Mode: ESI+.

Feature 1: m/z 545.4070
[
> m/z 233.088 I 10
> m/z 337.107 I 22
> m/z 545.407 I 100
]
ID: Ion formula probably C28H58NaO8+. Another ion of the same compound would help confirm this. Observed at 8.0 min.

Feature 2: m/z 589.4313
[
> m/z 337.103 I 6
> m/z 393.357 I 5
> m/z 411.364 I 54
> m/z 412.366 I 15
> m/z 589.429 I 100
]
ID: Tentatively CCCCCCCCCCCCCCOCCOCCOCCOCCOCCOCCOCCOCCO or a related isomer (C30H62O9, [M+Na]+). Another ion of the same compound would help confirm this. Estimated probability 0.56. Observed at 8.0 min.

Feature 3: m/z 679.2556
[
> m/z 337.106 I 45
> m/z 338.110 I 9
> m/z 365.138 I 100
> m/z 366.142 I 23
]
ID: Candidate ion formulas, none certain: C33H43O15+ 0.17; C28H43N2O17+ 0.09; C40H39O10+ 0.09. Observed at 8.2 min.

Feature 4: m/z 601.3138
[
> m/z 179.070 I 17
> m/z 259.037 I 13
> m/z 315.099 I 46
> m/z 316.103 I 5
> m/z 397.107 I 3
> m/z 443.177 I 4 C19H33NaO8P+
> m/z 471.176 I 11 C20H33NaO9P+
> m/z 499.242 I 13
> m/z 500.248 I 3
> m/z 501.263 I 3
> m/z 527.238 I 17 C24H41NaO9P+
> m/z 545.251 I 24 C24H43NaO10P+
> m/z 546.259 I 6
> m/z 601.314 I 100 precursor
]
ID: C28H51NaO10P+; most likely C28H51O10P as [M+Na]+. No structure assigned. Estimated probability 0.84. Observed at 8.2 min.

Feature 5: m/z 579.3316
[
> m/z 152.996 I 10 C3H6O5P+
> m/z 180.991 I 46 C4H6O6P+
> m/z 199.002 I 11
> m/z 216.990 I 7 C7H6O6P+
> m/z 219.007 I 6
> m/z 235.003 I 36
> m/z 237.053 I 13
> m/z 244.985 I 14 C8H6O7P+
> m/z 262.997 I 100
> m/z 264.000 I 15
> m/z 319.061 I 17
> m/z 375.123 I 7
> m/z 393.135 I 7 C16H26O9P+
> m/z 449.193 I 9 C20H34O9P+
]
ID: C28H52O10P+; most likely C28H51O10P as [M+H]+. No structure assigned. This scan alone may not settle the call. Estimated probability 0.76. Observed at 8.2 min.
Candidates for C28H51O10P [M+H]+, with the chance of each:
  CCCCOC(=O)CC(C(=O)OCCCC)P(=O)(OCCCC)C(CC(=O)OCCCC)C(=O)OCCCC (in silico) (13%)
  other (87%)

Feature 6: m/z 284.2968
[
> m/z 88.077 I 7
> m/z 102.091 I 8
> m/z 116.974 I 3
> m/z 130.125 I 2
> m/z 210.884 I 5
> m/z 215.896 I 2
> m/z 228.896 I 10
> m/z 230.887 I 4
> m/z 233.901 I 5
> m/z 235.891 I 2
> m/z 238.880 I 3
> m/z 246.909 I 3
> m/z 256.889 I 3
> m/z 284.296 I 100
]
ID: Likely inorganic or metal-containing ion. Estimated probability 0.80. Observed at 8.5 min.

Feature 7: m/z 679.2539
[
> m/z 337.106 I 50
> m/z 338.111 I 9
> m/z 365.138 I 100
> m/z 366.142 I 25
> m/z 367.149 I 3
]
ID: Candidate ion formulas, none certain: C40H39O10+ 0.17. Observed at 8.7 min.

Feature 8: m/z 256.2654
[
> m/z 70.065 I 4 C4H8N+
> m/z 81.071 I 7 C6H9+
> m/z 83.087 I 11 C6H11+
> m/z 84.082 I 12 C5H10N+
> m/z 97.102 I 6 C7H13+
> m/z 98.097 I 8 C6H12N+
> m/z 115.967 I 7
> m/z 133.977 I 5
> m/z 210.881 I 6
> m/z 212.882 I 4
> m/z 228.895 I 16
> m/z 238.255 I 22 C16H32N+
> m/z 256.266 I 100 precursor
]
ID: C16H34NO+; most likely C16H33NO as [M+H]+. No structure assigned. Estimated probability 0.70. Observed at 8.7 min.

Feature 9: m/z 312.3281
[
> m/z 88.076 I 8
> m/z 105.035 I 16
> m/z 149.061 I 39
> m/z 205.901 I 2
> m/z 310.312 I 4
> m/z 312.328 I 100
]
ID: The ion is C20H42NO+. This scan alone may not settle the call. Observed at 8.8 min.

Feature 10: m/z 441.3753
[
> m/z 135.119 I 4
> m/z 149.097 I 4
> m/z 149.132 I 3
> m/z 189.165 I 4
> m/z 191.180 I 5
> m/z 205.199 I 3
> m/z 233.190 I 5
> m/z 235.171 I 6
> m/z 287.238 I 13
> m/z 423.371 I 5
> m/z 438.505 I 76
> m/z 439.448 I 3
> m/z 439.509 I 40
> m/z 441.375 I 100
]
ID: The ion is C30H49O2+. Much of the strong signal is not assigned to this ion. Observed at 8.9 min.

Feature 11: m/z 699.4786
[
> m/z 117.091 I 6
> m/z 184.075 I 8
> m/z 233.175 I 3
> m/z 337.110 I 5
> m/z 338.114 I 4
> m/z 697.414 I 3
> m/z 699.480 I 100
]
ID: Tentatively the lipid PC 30:4 (C38H68NO8P, [M+H]+). The selected precursor is its M+1 isotope peak. Estimated probability 0.57. Observed at 9.0 min.

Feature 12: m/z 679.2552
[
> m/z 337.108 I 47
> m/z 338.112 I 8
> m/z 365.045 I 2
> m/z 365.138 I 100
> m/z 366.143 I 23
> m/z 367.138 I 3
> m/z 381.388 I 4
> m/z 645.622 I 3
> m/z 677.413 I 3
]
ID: Candidate ion formulas, none certain: C40H39O10+ 0.37; C31H44NaO15+ 0.09. Observed at 9.2 min.

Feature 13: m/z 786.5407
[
> m/z 157.123 I 3 C9H17O2+
> m/z 195.150 I 3
> m/z 337.109 I 4
> m/z 389.249 I 3
> m/z 786.541 I 100 precursor
]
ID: Ion formula probably C44H78NNaO7P+. Another ion of the same compound would help confirm this. Estimated probability 0.81. Observed at 9.6 min.

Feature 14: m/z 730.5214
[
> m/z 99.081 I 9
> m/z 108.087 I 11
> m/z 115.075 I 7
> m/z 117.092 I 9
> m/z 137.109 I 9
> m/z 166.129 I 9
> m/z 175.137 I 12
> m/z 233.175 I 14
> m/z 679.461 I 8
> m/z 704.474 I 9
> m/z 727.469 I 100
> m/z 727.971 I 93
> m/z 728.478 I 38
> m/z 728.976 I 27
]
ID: Ion formula probably C36H76NO13+. Much of the strong signal is not assigned to this ion. Observed at 9.6 min.

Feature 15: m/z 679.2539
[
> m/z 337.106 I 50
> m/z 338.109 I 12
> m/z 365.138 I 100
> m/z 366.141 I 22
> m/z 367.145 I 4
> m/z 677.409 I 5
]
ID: Candidate ion formulas, none certain: C40H39O10+ 0.13. Observed at 9.8 min.

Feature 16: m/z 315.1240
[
> m/z 105.036 I 29
> m/z 106.040 I 5
> m/z 149.061 I 100 C9H9O2+
> m/z 150.067 I 13
]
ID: [M+H]+ of C18H18O5; probably Diethylene glycol dibenzoate, O=C(OCCOCCOC(=O)c1ccccc1)c1ccccc1 or a near isomer. Estimated probability 0.89. Observed at 9.8 min.
Candidates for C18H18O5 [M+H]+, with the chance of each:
  Diethylene glycol dibenzoate, O=C(OCCOCCOC(=O)c1ccccc1)c1ccccc1 (42%)
  other (58%)

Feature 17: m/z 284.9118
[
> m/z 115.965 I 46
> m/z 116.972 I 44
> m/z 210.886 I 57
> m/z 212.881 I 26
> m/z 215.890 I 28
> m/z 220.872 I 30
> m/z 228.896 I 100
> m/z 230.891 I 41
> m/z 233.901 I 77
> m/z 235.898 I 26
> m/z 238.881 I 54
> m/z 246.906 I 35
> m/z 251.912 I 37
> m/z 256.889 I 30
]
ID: Likely inorganic or metal-containing ion. Estimated probability 0.80. Observed at 10.3 min.

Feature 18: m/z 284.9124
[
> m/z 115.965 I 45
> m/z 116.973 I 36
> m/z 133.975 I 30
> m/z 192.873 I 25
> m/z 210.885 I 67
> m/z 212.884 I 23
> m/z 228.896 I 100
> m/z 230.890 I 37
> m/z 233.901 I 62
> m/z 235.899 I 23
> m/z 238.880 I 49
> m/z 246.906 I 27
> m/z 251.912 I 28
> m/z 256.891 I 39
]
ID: Likely inorganic or metal-containing ion. Estimated probability 0.80. Observed at 10.8 min.

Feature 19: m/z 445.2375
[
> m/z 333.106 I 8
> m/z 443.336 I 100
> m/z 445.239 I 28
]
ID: Ion formula probably C20H39NaO7P+. This scan alone may not settle the call. Much of the strong signal is not assigned to this ion. Observed at 11.0 min.

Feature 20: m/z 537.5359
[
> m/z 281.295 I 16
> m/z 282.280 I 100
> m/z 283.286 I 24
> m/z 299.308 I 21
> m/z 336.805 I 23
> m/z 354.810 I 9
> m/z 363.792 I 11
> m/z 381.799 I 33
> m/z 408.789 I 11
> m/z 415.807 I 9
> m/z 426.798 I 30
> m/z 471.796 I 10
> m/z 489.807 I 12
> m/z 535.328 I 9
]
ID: Tentatively N-[2-(hexadecanoylamino)ethyl]hexadecanamide, CCCCCCCCCCCCCCCC(=O)NCCNC(=O)CCCCCCCCCCCCCCC or a related isomer (C34H68N2O2, [M+H]+). Observed at 11.3 min.

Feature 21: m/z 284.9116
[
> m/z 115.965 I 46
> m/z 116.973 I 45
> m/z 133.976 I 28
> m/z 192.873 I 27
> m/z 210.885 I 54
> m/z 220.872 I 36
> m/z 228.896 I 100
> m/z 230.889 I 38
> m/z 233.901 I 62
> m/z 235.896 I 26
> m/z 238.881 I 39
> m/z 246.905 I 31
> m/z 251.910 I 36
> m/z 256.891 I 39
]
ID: Likely inorganic or metal-containing ion. Estimated probability 0.80. Observed at 11.4 min.

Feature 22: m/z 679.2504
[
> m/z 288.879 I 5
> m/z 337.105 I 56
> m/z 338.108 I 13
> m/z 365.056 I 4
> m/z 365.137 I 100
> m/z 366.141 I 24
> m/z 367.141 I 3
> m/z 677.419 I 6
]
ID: Candidate ion formulas, none certain: C29H43O18+ 0.09. Observed at 11.4 min.

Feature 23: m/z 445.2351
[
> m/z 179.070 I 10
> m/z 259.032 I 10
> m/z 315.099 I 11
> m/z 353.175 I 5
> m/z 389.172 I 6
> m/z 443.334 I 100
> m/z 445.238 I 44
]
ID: Ion formula probably C20H39NaO7P+. Much of the strong signal is not assigned to this ion. Observed at 11.6 min.

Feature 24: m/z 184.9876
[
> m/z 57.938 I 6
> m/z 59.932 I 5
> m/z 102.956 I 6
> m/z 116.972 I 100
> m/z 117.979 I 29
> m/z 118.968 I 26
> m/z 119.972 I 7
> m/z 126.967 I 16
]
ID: Likely inorganic or metal-containing ion. Estimated probability 0.80. Observed at 11.6 min.

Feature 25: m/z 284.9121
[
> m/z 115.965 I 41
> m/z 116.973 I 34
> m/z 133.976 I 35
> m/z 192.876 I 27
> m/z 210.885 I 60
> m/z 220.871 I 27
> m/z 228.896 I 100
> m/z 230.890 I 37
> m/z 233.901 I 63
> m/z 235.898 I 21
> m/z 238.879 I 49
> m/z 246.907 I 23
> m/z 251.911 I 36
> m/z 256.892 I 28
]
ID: Likely inorganic or metal-containing ion. Estimated probability 0.80. Observed at 11.9 min.

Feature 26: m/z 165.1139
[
> m/z 83.062 I 40 C4H7N2+
> m/z 105.041 I 10
> m/z 106.067 I 15 C7H8N+
> m/z 107.062 I 15 C6H7N2+
> m/z 109.078 I 20
> m/z 123.085 I 39
> m/z 124.088 I 100 C6H10N3+
> m/z 125.073 I 14
> m/z 136.083 I 9
> m/z 147.090 I 11
> m/z 148.088 I 53 C8H10N3+
> m/z 149.091 I 10
> m/z 163.100 I 24
> m/z 163.127 I 9
]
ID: Ion formula probably C8H13N4+. Estimated probability 0.81. Observed at 12.2 min.

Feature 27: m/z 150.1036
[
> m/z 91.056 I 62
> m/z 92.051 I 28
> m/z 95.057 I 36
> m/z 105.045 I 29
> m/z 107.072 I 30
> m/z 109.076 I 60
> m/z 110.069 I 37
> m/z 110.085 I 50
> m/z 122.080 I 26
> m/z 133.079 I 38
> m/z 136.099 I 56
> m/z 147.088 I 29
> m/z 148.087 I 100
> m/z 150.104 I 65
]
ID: The ion is C8H12N3+. Observed at 12.2 min.

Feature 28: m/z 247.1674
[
> m/z 76.934 I 6
> m/z 107.059 I 6 C6H7N2+
> m/z 116.973 I 6
> m/z 117.961 I 8
> m/z 124.088 I 100 C6H10N3+
> m/z 125.090 I 11
> m/z 148.088 I 21 C8H10N3+
> m/z 165.114 I 10 C8H13N4+
> m/z 194.872 I 5
> m/z 203.877 I 4
> m/z 212.888 I 6
> m/z 230.890 I 10
> m/z 232.897 I 4
> m/z 235.894 I 6
]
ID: Ion formula probably C12H19N6+. Another ion of the same compound would help confirm this. Estimated probability 0.75. Observed at 12.2 min.

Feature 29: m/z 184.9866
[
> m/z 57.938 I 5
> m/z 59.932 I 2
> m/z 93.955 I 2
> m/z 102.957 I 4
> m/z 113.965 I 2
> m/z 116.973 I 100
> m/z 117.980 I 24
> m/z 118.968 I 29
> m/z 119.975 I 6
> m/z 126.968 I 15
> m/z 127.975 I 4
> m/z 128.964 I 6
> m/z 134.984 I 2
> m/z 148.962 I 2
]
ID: Likely inorganic or metal-containing ion. Estimated probability 0.80. Observed at 12.2 min.

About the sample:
Mass spectrometer: maXis
Study design: Untargeted metabolomics of late preterm infants sampled at three body sites: skin, oral cavity and stool. The design compares the metabolite profiles of the body sites, with solvent and swab blanks and standard mixes as controls.
Run type: blank
Method: C18 RP-UPLC maXis Impact positive mode
